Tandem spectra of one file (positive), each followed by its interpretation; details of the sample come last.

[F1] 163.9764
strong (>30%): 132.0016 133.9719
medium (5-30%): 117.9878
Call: Likely inorganic or metal-containing ion. This scan alone may not settle the call. Retention time: 18.1 min.

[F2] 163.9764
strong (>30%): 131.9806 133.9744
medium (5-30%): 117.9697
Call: Likely inorganic or metal-containing ion. This scan alone may not settle the call. Retention time: 18.3 min.

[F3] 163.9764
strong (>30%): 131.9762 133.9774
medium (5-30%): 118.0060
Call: Likely inorganic or metal-containing ion. This scan alone may not settle the call. Retention time: 18.1 min.

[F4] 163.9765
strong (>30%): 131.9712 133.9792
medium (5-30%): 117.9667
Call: Likely inorganic or metal-containing ion. This scan alone may not settle the call. Retention time: 18.3 min.

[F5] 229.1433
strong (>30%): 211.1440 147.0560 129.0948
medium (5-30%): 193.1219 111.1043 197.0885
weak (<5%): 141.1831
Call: Best ion formula, uncertain: C12H21O4+. This scan alone may not settle the call. Some main peaks are unassigned, so the spectrum may be mixed. Retention time: 18.3 min.

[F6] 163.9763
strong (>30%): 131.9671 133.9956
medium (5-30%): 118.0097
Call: Likely inorganic or metal-containing ion. This scan alone may not settle the call. Retention time: 18.2 min.

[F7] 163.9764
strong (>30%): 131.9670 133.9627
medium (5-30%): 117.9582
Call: Likely inorganic or metal-containing ion. This scan alone may not settle the call. Retention time: 18.3 min.

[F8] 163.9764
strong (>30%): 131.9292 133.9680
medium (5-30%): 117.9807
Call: Likely inorganic or metal-containing ion. This scan alone may not settle the call. Retention time: 18.3 min.

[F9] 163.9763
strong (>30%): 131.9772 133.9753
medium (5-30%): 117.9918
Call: Likely inorganic or metal-containing ion. This scan alone may not settle the call. Retention time: 18.2 min.

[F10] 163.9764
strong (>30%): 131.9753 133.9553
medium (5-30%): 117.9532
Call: Likely inorganic or metal-containing ion. This scan alone may not settle the call. Retention time: 18.4 min.

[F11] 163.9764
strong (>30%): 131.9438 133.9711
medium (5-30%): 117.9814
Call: Likely inorganic or metal-containing ion. This scan alone may not settle the call. Retention time: 18.3 min.

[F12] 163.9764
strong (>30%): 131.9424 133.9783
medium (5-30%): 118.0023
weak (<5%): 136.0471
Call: Likely inorganic or metal-containing ion. This scan alone may not settle the call. Retention time: 18.2 min.

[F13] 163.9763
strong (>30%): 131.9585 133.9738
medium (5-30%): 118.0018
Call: Likely inorganic or metal-containing ion. This scan alone may not settle the call. Retention time: 18.1 min.

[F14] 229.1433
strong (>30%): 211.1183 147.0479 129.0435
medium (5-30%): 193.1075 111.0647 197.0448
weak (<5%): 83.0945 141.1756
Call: Best ion formula, uncertain: C12H21O4+. This scan alone may not settle the call. Some main peaks are unassigned, so the spectrum may be mixed. Retention time: 18.4 min.

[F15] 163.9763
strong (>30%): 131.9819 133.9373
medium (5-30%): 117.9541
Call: Likely inorganic or metal-containing ion. This scan alone may not settle the call. Retention time: 18.2 min.

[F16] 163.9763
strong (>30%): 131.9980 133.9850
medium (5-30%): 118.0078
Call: Likely inorganic or metal-containing ion. This scan alone may not settle the call. Retention time: 18.4 min.

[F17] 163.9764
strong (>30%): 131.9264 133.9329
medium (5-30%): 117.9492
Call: Likely inorganic or metal-containing ion. Retention time: 18.2 min.

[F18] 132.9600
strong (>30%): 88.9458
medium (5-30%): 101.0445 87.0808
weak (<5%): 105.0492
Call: Likely inorganic or metal-containing ion. This scan alone may not settle the call. Retention time: 18.2 min.

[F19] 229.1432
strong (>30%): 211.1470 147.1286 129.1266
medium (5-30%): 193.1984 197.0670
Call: Best ion formula, uncertain: C12H21O4+. This scan alone may not settle the call. Some main peaks are unassigned, so the spectrum may be mixed. Retention time: 18.3 min.

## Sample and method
Organism or sample type: Homo sapiens
MS platform: LTQ Orbitrap Velos (Thermo Scientific)
Material: maternal plasma
Title: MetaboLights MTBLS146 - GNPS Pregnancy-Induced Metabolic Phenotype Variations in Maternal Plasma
